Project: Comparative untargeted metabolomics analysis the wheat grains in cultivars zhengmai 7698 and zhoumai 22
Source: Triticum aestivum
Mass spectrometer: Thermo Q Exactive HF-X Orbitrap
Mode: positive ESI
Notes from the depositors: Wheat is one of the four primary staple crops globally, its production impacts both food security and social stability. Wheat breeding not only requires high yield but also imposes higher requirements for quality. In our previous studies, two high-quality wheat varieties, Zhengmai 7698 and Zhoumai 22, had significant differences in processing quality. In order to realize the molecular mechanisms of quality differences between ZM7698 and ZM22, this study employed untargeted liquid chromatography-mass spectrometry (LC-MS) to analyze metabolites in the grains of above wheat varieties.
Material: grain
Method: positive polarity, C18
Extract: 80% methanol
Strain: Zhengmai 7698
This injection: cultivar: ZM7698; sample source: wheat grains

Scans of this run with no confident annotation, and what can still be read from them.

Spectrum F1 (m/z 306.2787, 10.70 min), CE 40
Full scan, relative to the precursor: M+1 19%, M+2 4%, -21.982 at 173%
strong (>30%): 306.2789 [C20H36NO+ precursor]
medium (5-30%): 98.0605 [C5H8NO+]
weak (<5%): 300.9885 300.9485 251.0472 236.2018 [C15H26NO+ loss of C5H10] 222.1856 [C14H24NO+ loss of C6H12] 208.1706 [C13H22NO+ loss of C7H14] 196.1700 [C12H22NO+] 154.1228 [C9H16NO+] 112.0760 [C6H10NO+] 109.1014 [C8H13+] 107.0858 [C8H11+] 95.0861 [C7H11+] 93.0700 [C7H9+] 86.0604 [C4H8NO+] 85.0530 83.0861 [C6H11+] 81.0705 [C6H9+] 79.0548 [C6H7+] 69.0706 [C5H9+] 67.0550 [C5H7+] 57.0707 [C4H9+] 55.0550 [C4H7+]
Interpretation: Likely formula C20H35NO ([M+H]+, ion C20H36NO+).
Chance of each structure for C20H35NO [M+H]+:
  2-[(8Z,11Z)-heptadeca-8,11-dienyl]-4,5-dihydro-1,3-oxazole, CCCCCC=CCC=CCCCCCCCC1=NCCO1, p=0.30
  none of these, p=0.70

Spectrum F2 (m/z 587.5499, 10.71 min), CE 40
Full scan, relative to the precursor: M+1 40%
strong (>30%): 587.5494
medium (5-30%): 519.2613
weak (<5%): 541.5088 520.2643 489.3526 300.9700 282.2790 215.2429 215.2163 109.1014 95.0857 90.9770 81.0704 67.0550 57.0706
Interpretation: Tentative composition C36H72N2NaO2+. This ion alone may not settle the call.

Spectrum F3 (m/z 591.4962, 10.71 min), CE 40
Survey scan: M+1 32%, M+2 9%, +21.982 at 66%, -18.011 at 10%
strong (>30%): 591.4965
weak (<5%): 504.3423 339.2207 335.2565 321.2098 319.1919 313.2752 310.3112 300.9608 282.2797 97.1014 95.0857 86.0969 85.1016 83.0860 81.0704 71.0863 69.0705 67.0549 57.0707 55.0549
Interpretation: Fragments with one fitting formula: 97.1014 C7H13+, 95.0857 C7H11+, 86.0969 C5H12N+, 85.1016 C6H13+, 83.0860 C6H11+, 81.0704 C6H9+, 71.0863 C5H11+, 69.0705 C5H9+, 67.0549 C5H7+, 57.0707 C4H9+, 55.0549 C4H7+. Possible markers: 86.0969 (leucine or isoleucine immonium).

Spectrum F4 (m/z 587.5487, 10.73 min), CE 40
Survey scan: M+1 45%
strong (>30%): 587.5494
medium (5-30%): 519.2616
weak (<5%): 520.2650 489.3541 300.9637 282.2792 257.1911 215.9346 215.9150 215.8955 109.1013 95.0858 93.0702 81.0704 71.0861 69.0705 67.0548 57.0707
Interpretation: Tentative composition C36H72N2NaO2+. This ion alone may not settle the call.

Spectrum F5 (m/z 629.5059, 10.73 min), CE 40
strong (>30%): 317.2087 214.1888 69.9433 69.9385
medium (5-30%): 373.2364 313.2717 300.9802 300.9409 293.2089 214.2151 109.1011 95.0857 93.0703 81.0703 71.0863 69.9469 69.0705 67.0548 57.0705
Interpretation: Fragments with one fitting formula: 109.1011 C8H13+, 95.0857 C7H11+, 93.0703 C7H9+, 81.0703 C6H9+, 71.0863 C5H11+, 69.0705 C5H9+, 67.0548 C5H7+, 57.0705 C4H9+.

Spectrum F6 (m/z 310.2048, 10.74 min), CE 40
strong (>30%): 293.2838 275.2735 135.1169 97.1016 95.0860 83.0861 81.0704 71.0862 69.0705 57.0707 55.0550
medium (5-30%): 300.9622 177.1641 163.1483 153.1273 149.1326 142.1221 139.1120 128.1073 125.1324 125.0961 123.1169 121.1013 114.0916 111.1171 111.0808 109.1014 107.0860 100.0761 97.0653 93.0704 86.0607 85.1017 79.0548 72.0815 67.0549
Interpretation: Fragments with one fitting formula: 163.1483 C12H19+, 149.1326 C11H17+, 135.1169 C10H15+, 125.1324 C9H17+, 123.1169 C9H15+, 121.1013 C9H13+, 111.1171 C8H15+, 109.1014 C8H13+, 107.0860 C8H11+, 100.0761 C5H10NO+, 97.1016 C7H13+, 97.0653 C6H9O+, 95.0860 C7H11+, 93.0704 C7H9+, 86.0607 C4H8NO+, 85.1017 C6H13+, 83.0861 C6H11+, 81.0704 C6H9+, 79.0548 C6H7+, 72.0815 C4H10N+, 71.0862 C5H11+, 69.0705 C5H9+, 67.0549 C5H7+, 57.0707 C4H9+, 55.0550 C4H7+. The spectrum may be mixed.

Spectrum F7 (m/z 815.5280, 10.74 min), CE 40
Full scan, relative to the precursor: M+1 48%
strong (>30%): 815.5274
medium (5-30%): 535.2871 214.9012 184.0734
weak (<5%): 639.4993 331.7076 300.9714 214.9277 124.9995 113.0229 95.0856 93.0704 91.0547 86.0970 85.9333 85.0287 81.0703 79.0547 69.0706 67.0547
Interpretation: Mass differences fit C6H8O6 to 639.4993. Fragments with one fitting formula: 113.0229 C5H5O3+, 95.0856 C7H11+, 93.0704 C7H9+, 91.0547 C7H7+, 86.0970 C5H12N+, 85.0287 C4H5O2+, 81.0703 C6H9+, 79.0547 C6H7+, 69.0706 C5H9+, 67.0547 C5H7+.

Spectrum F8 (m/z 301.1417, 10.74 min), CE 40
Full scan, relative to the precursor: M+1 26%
strong (>30%): 301.1407 [C16H22NaO4+ precursor]
weak (<5%): 245.0783 [C12H14NaO4+ loss of C4H8] 227.0535 189.0147 171.0056 97.0649 [C6H9O+] 81.0701 [C6H9+]
Interpretation: Likely formula C16H22O4 ([M+Na]+, ion C16H22NaO4+).
Chance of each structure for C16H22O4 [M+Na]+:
  Dibutyl phthalate, CCCCOC(=O)c1ccccc1C(=O)OCCCC, p=0.25
  Diisobutyl phthalate, CC(C)COC(=O)c1ccccc1C(=O)OCC(C)C, p=0.17
  di-sec-butyl phthalate, CCC(C)OC(=O)c1ccccc1C(=O)OC(C)CC, p=0.04
  none of these, p=0.54

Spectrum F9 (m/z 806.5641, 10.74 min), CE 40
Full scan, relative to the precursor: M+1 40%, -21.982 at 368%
strong (>30%): 806.5668 [C44H82NNaO8P+ precursor] 747.4919 [C41H73NaO8P+ loss of C3H9N] 623.4994 146.9818 [C2H5NaO4P+] 86.0970 [C5H12N+]
medium (5-30%): 748.4908 [C40H72NNaO8P+ loss of C4H10] 601.5208 262.2533 [C18H32N+] 184.0734 135.1168 [C10H15+] 109.1018 [C8H13+] 95.0859 [C7H11+] 93.0705 [C7H9+] 91.0546 [C7H7+] 83.0861 [C6H11+] 81.0705 [C6H9+] 79.0549 [C6H7+] 71.0737 69.0706 [C5H9+] 67.0549 [C5H7+]
weak (<5%): 626.5887 624.5031 300.9771 124.9996 123.1171 121.1014 [C9H13+] 107.0857 97.1018 87.1002 57.0705
Interpretation: Likely formula C44H82NO8P ([M+Na]+, ion C44H82NNaO8P+).

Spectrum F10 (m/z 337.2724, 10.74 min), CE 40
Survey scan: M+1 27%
strong (>30%): 337.2734 [C21H37O3+ precursor] 81.0704 [C6H9+] 67.0549 [C5H7+]
medium (5-30%): 263.2373 [C18H31O+ loss of C3H6O2] 109.1014 [C8H13+] 107.0858 [C8H11+] 97.1017 [C7H13+] 95.0859 [C7H11+] 93.0704 [C7H9+] 83.0860 [C6H11+] 79.0547 [C6H7+] 69.0705 [C5H9+] 64.9781 57.0342 [C3H5O+] 55.0550 [C4H7+]
weak (<5%): 300.9861 300.9423 245.2269 [C18H29+ loss of C3H8O3] 200.9525 175.1483 163.1484 [C12H19+] 161.1329 [C12H17+] 151.1477 149.1326 [C11H17+] 147.1167 [C11H15+] 137.1323 [C10H17+] 135.1170 [C10H15+] 133.1014 [C10H13+] 123.1167 [C9H15+] 121.1014 [C9H13+] 119.0858 [C9H11+] 105.0700 [C8H9+] 97.0650 [C6H9O+] 91.0546 [C7H7+] 83.0497 57.0708 [C4H9+]
Interpretation: Probably MG 18:2, C21H38O4, as [M+H-H2O]+.

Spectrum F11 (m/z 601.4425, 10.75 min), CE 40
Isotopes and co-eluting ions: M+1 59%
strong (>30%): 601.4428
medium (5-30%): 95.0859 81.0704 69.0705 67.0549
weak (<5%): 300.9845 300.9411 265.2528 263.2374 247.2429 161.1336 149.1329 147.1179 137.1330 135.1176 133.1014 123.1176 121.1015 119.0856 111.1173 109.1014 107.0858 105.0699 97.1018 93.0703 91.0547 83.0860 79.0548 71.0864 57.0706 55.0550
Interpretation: Fragments with one fitting formula: 161.1336 C12H17+, 149.1329 C11H17+, 147.1179 C11H15+, 137.1330 C10H17+, 135.1176 C10H15+, 133.1014 C10H13+, 123.1176 C9H15+, 121.1015 C9H13+, 119.0856 C9H11+, 111.1173 C8H15+, 109.1014 C8H13+, 107.0858 C8H11+, 105.0699 C8H9+, 97.1018 C7H13+, 95.0859 C7H11+, 93.0703 C7H9+, 91.0547 C7H7+, 83.0860 C6H11+, 81.0704 C6H9+, 79.0548 C6H7+, 71.0864 C5H11+, 69.0705 C5H9+, 67.0549 C5H7+, 57.0706 C4H9+, 55.0550 C4H7+. Tentative formulas, best first: C32H61N2O8+ 0.24.

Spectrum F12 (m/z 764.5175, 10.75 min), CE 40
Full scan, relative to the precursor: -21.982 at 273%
strong (>30%): 705.4478 [C38H67NaO8P+ loss of C3H9N] 623.5026 [C39H68NaO4+] 581.4553 164.0083 [C2H8NNaO4P+] 146.9817 [C2H5NaO4P+] 120.9664 95.0861 [C7H11+] 86.0970 [C5H12N+] 81.0705 [C6H9+] 67.0548 [C5H7+]
medium (5-30%): 721.4833 709.4304 601.5222 [C39H69O4+] 482.3108 459.2442 458.2408 457.2345 428.2515 427.2429 426.2384 [C20H38NNaO5P+] 300.9830 300.9410 184.0743 135.1165 [C10H15+] 124.9379 121.1015 [C9H13+] 109.1015 [C8H13+] 107.0857 [C8H11+] 97.0651 [C6H9O+] 93.0703 [C7H9+] 84.9487 83.0859 [C6H11+] 79.0548 [C6H7+] 71.0734 69.0705 [C5H9+] 55.0550 [C4H7+]
Interpretation: Tentative composition C41H76NNaO8P+. Class: Glycerophospholipids.

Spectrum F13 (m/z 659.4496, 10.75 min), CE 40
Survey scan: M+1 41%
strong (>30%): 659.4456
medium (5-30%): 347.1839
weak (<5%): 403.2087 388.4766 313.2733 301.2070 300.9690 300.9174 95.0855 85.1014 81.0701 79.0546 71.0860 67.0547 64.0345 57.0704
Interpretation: Fragments with one fitting formula: 95.0855 C7H11+, 85.1014 C6H13+, 81.0701 C6H9+, 79.0546 C6H7+, 71.0860 C5H11+, 67.0547 C5H7+, 57.0704 C4H9+.

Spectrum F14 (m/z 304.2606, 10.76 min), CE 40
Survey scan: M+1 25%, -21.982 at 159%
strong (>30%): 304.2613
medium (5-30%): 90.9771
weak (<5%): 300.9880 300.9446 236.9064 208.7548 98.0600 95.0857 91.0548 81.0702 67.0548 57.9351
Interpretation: Tentative composition C18H35NNaO+. Possibly formed in the source.

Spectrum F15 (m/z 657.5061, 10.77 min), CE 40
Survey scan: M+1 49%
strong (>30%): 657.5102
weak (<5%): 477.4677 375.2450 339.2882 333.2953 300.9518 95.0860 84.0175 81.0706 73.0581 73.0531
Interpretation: The ion is C39H70NaO6+. This scan alone may not settle the call.

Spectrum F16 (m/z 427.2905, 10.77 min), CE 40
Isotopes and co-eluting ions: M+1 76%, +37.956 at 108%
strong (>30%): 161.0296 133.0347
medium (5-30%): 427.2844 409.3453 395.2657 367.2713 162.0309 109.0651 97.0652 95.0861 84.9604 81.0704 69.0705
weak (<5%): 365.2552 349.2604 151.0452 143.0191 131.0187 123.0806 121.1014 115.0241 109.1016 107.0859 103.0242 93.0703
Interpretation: Mass differences fit CH4O to 395.2657, C2H4O2 to 367.2713. Fragments with one fitting formula: 109.0651 C7H9O+, 97.0652 C6H9O+, 95.0861 C7H11+, 81.0704 C6H9+, 69.0705 C5H9+.
